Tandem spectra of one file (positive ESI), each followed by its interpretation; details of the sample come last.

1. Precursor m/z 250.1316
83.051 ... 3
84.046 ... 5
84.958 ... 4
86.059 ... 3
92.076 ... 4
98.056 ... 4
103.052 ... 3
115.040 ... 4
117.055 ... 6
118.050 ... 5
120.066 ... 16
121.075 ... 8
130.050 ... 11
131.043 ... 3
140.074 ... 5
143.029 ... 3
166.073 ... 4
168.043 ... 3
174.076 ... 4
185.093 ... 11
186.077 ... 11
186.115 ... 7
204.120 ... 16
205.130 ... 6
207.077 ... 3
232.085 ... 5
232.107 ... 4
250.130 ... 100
Precursor loses CH2O2 + H2O to 186.115. Small ions: 86.059 C4H8NO+, 84.046 C4H6NO+. Possible markers: 84.046 (glutamate or glutamine fragment). No confident formula. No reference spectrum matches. Elutes at 1.1 min.

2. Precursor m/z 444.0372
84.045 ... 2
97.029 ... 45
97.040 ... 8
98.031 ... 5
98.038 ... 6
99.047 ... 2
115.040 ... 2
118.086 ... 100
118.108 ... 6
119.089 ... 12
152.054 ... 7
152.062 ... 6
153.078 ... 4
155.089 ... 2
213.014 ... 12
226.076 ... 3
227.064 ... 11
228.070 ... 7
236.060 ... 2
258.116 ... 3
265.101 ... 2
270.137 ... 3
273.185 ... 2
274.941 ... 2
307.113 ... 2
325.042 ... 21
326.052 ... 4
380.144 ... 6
Small ions: 118.086 C5H12NO2+, 97.040 C4H5N2O+. No confident formula. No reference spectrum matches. Elutes at 1.1 min.

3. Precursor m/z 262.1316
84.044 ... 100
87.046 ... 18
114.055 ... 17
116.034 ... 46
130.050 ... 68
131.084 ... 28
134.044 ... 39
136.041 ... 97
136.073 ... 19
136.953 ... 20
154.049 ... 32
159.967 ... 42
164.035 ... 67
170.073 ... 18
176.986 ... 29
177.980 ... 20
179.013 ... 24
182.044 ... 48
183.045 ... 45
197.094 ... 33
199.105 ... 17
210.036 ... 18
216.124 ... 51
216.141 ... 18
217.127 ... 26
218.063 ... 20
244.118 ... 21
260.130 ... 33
Tentative composition C11H20NO6+. Class: Carboxylic acids and derivatives. (p = 0.59). Elutes at 1.3 min.
Assigned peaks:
  m/z 84.044 C4H6NO+
  m/z 114.055 C5H8NO2+
  m/z 116.034 C4H6NO3+
  m/z 130.050 C5H8NO3+
  m/z 131.084 C10H11+
  m/z 134.044 C4H8NO4+
  m/z 136.041 C7H6NO2+
  m/z 164.035 C8H6NO3+ loss of C3H14O3
  m/z 182.044 C8H8NO4+ loss of C3H12O2
  m/z 216.124 C10H18NO4+ loss of CH2O2
  m/z 244.118 C11H18NO5+ loss of H2O
Structure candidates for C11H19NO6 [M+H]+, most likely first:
  COC(=O)CCC(NC(=O)OC(C)(C)C)C(=O)O (0.07)
  Boc-glu-ome, COC(=O)C(CCC(=O)O)NC(=O)OC(C)(C)C (0.04)
  Leucinopine, CC(C)CC(NC(CCC(=O)O)C(=O)O)C(=O)O (0.03)
  none of these (0.86)
